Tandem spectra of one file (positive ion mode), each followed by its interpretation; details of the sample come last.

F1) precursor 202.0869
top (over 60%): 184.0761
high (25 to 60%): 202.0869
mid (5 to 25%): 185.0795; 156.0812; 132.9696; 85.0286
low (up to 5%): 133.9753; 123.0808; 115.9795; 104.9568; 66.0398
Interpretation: Formula candidates: C12H12NO2+ (score 0.92, explains 48%). The first would be C12H11NO2 as [M+H]+. Under C12H12NO2+: fragments: 184.0761 C12H10NO+, 156.0812 C11H10N+, 85.0286 C4H5O2+. Losses from the precursor: H2O to 184.0761, CH2O2 to 156.0812. Eluted at 0.9 min.

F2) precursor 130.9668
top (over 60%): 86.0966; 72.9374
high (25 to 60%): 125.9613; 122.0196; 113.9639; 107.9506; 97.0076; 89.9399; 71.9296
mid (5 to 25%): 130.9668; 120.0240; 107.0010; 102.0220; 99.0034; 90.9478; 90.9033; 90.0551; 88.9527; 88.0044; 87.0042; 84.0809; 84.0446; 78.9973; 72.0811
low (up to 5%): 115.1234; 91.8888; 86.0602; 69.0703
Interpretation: Probably not a sample metabolite as such: iron adduct ion, FeC2H5NO2+. Confidence 0.97. Eluted at 0.9 min.

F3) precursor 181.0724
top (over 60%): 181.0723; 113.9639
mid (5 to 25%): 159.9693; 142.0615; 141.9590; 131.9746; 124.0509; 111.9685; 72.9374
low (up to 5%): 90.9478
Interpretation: Ion formula C7H9N4O2+; adduct and structure open. Eluted at 0.9 min.

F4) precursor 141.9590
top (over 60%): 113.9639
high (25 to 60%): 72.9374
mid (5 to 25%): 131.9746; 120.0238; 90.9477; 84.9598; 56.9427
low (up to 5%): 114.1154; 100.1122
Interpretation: Likely inorganic or metal-containing ion. Confidence 0.80. Eluted at 1.0 min.

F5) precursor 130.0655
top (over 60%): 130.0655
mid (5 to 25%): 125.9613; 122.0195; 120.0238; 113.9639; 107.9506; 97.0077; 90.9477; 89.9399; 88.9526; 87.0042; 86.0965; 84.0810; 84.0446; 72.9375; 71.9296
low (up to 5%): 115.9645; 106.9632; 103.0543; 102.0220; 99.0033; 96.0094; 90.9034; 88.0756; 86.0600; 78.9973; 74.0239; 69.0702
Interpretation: Ion formula probably C9H8N+. This spectrum alone may not be enough to confirm it. Some main peaks are unassigned, so the spectrum may be mixed. Eluted at 1.0 min.

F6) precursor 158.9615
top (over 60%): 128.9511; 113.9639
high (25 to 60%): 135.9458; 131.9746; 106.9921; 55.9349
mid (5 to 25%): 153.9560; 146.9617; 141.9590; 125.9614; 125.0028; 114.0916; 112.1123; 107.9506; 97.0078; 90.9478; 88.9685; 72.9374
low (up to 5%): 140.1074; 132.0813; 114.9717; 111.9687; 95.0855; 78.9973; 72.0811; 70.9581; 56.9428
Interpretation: Likely inorganic or metal-containing ion. Confidence 0.80. Eluted at 1.1 min.

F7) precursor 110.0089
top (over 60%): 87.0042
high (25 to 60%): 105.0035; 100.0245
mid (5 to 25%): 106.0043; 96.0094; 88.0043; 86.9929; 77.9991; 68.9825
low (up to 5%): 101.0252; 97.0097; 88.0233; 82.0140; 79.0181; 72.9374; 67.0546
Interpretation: Probably not a sample metabolite as such: magnesium adduct ion, MgC3H4NO2+. Confidence 0.94. Eluted at 1.1 min.

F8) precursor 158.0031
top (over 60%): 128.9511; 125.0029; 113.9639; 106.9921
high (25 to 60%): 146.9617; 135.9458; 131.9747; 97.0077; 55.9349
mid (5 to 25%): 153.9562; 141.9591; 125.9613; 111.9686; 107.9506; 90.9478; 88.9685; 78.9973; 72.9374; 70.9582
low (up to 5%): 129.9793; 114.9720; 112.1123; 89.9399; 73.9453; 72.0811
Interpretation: Likely inorganic or metal-containing ion. Confidence 0.80. Eluted at 1.1 min.

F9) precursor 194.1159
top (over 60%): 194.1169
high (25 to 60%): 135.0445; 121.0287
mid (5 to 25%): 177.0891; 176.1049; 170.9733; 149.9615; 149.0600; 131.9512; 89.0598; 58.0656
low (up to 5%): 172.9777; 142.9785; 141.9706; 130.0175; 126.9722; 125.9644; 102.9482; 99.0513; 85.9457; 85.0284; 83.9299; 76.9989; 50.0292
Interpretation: Ion formula C9H17NNaO2+; adduct and structure open. This scan alone may not settle the call. Eluted at 1.1 min.

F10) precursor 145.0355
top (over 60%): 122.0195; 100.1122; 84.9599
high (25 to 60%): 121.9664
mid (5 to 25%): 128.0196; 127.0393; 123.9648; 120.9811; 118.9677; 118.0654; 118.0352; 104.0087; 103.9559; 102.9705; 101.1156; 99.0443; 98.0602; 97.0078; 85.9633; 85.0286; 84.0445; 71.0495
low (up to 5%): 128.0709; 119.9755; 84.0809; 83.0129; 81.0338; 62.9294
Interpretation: Small ions: 99.0443 C5H7O2+, 85.0286 C4H5O2+, 84.0445 C4H6NO+, 71.0495 C4H7O+. Eluted at 1.2 min.

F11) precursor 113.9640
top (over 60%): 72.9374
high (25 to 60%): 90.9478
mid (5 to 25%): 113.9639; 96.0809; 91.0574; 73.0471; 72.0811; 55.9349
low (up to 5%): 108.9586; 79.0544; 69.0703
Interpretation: Probably not a sample metabolite as such: iron adduct ion, FeC2H4NO+. Confidence 0.97. Eluted at 1.2 min.

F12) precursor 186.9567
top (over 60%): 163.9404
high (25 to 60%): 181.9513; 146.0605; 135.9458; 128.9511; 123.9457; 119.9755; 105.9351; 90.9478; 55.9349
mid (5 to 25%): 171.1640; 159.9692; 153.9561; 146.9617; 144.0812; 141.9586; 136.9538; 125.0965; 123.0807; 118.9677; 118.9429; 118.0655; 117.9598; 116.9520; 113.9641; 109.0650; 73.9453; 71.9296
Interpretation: Likely inorganic or metal-containing ion. Confidence 0.80. Eluted at 1.3 min.

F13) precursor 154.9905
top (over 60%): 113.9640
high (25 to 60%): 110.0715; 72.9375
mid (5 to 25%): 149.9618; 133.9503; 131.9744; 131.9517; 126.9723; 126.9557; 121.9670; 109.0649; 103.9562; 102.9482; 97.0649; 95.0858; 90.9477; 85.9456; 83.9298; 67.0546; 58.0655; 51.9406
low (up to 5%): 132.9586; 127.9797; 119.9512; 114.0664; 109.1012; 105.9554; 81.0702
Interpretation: Likely inorganic or metal-containing ion. Confidence 0.80. Eluted at 1.3 min.

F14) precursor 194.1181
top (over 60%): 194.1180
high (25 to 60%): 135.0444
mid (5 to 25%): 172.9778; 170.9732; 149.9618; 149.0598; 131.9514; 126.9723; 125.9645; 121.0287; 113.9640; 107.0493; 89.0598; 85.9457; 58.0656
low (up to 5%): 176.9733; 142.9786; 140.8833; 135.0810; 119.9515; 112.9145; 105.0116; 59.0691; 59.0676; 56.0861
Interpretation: Ion formula C11H16NO2+; adduct and structure open. This scan alone may not settle the call. Confidence 0.92. Eluted at 1.3 min.
Assigned peaks: 58.0656: C3H8N+ (loss of C8H8O2); 107.0493: C7H7O+ (loss of C4H9NO); 121.0287: C7H5O2+ (loss of C4H11N); 135.0444: C8H7O2+ (loss of C3H9N); 135.0810: C9H11O+ (loss of C2H5NO); 149.0598: C9H9O2+ (loss of C2H7N); 194.1180: C11H16NO2+ precursor

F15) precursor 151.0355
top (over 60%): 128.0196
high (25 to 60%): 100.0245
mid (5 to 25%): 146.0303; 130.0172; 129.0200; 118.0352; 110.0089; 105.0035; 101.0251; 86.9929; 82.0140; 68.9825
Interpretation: Probably not a sample metabolite as such: magnesium adduct ion, MgC5H7N2O2+. Confidence 0.79. Eluted at 1.4 min.

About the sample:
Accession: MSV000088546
